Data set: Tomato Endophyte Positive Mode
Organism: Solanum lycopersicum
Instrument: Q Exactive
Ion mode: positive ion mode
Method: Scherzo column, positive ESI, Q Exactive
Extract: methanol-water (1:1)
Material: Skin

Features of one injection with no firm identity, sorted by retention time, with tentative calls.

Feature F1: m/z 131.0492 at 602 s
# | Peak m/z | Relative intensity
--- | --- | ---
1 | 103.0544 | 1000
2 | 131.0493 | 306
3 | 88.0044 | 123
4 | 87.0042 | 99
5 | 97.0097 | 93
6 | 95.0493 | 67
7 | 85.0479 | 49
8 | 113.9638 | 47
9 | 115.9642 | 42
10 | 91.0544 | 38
Likely Cinnamic acid, O=C(O)C=Cc1ccccc1 (C9H8O2, [M+H-H2O]+).
Peak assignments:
- 103.0544: C8H7+ loss of CO
- 131.0493: precursor
Chance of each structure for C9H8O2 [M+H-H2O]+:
- Cinnamic acid, O=C(O)C=Cc1ccccc1 0.75
- other 0.25

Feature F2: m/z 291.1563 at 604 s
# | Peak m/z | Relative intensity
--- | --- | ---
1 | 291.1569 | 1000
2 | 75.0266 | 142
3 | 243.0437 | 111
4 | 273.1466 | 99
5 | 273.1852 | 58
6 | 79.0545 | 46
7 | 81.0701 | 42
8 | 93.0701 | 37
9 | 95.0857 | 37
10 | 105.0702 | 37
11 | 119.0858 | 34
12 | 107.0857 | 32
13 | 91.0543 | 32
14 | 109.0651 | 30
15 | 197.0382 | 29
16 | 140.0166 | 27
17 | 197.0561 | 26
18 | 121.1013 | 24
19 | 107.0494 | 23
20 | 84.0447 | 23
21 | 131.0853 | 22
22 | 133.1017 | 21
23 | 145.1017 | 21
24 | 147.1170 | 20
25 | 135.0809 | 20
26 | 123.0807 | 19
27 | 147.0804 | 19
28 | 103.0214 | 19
Ion formula probably C15H24NaO4+. Another ion of the same compound would help confirm this.
Peak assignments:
- 79.0545: C6H7+
- 81.0701: C6H9+
- 91.0543: C7H7+
- 93.0701: C7H9+ loss of C8H15NaO4
- 95.0857: C7H11+ loss of C8H13NaO4
- 105.0702: C8H9+ loss of C7H15NaO4
- 107.0494: C7H7O+ loss of C8H17NaO3
- 107.0857: C8H11+ loss of C7H13NaO4
- 109.0651: C7H9O+ loss of C8H15NaO3
- 119.0858: C9H11+ loss of C6H13NaO4
- 121.1013: C9H13+ loss of C6H11NaO4
- 123.0807: C8H11O+ loss of C7H13NaO3
- 131.0853: C10H11+ loss of C5H13NaO4
- 133.1017: C10H13+ loss of C5H11NaO4
- 135.0809: C9H11O+ loss of C6H13NaO3
- 145.1017: C11H13+ loss of C4H11NaO4
- 147.0804: C10H11O+ loss of C5H13NaO3
- 147.1170: C11H15+ loss of C4H9NaO4
- 273.1466: C15H22NaO3+ loss of H2O
- 291.1569: precursor

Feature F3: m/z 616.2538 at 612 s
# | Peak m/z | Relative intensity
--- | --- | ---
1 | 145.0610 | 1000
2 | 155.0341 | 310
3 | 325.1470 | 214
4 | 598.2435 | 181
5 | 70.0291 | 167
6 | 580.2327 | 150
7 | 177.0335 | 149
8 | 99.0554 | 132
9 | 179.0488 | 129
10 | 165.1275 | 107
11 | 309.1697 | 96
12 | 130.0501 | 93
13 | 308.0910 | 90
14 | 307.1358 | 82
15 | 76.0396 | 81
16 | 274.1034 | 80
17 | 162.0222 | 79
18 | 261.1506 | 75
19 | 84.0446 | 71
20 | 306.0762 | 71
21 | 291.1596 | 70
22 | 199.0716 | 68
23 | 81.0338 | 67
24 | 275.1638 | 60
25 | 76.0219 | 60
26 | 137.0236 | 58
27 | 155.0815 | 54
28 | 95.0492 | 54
Losses from the precursor: H2O to 598.2435, 2 H2O to 580.2327. Fragments with one fitting formula: 145.0610 C5H9N2O3+, 130.0501 C5H8NO3+, 99.0554 C4H7N2O+, 95.0492 C6H7O+, 84.0446 C4H6NO+, 81.0338 C5H5O+, 76.0396 C2H6NO2+, 70.0291 C3H4NO+.
